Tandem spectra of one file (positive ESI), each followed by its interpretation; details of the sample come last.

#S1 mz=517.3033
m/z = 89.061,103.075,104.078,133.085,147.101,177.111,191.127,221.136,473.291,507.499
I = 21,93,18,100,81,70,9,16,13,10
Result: By mass alone: 89.061 C4H9O2+. Possible markers: 89.061 (polyethylene glycol unit). tR 3.1 min.

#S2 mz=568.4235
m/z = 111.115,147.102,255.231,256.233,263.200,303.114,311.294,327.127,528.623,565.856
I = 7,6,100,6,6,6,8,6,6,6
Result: Tentative formulas, best first: C32H58NO7+ 0.32. tR 7.5 min.

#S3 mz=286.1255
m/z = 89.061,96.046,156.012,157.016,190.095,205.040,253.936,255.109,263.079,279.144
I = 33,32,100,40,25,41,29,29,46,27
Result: By mass alone: 96.046 C5H6NO+, 89.061 C4H9O2+. Possible markers: 89.061 (polyethylene glycol unit). tR 2.7 min.

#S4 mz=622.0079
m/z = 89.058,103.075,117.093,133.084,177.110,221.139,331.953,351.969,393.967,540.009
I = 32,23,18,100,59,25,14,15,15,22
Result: By mass alone: 89.058 C4H9O2+. Possible markers: 89.058 (polyethylene glycol unit). tR 5.0 min.

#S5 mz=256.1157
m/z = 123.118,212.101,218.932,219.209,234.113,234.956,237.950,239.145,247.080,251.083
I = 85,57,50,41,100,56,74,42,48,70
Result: By mass alone: 123.118 C9H15+. tR 3.0 min.

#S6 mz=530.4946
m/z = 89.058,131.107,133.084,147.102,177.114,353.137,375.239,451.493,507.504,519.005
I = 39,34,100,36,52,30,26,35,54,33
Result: By mass alone: 89.058 C4H9O2+. Possible markers: 89.058 (polyethylene glycol unit). tR 5.3 min.

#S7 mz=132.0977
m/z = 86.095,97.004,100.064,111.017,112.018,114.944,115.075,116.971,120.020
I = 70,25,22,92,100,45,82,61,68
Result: No annotation. tR 7.9 min.

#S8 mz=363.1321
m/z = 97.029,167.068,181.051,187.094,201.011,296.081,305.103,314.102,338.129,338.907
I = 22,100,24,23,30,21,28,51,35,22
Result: No confident match or formula. tR 2.9 min.

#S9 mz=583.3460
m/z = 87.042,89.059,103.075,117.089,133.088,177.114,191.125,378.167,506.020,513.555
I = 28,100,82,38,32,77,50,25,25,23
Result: By mass alone: 89.059 C4H9O2+, 87.042 C4H7O2+. Possible markers: 89.059 (polyethylene glycol unit). tR 4.9 min.

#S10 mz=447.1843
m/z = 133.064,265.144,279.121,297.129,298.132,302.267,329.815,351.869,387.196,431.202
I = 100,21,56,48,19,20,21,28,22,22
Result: Unassigned. tR 4.5 min.

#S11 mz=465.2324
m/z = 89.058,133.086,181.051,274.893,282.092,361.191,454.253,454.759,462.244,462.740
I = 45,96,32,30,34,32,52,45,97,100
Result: By mass alone: 89.058 C4H9O2+. Possible markers: 89.058 (polyethylene glycol unit). tR 3.2 min.

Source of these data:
Organism or sample type: Homo sapiens
Instrument: maXis
Sample metadata: material: facial skin swab; extract: ethanol-water 1:1; clinical group: healthy; method: C18 reverse phase, ESI positive, maXis
Study: Shiseido skin samples
Repository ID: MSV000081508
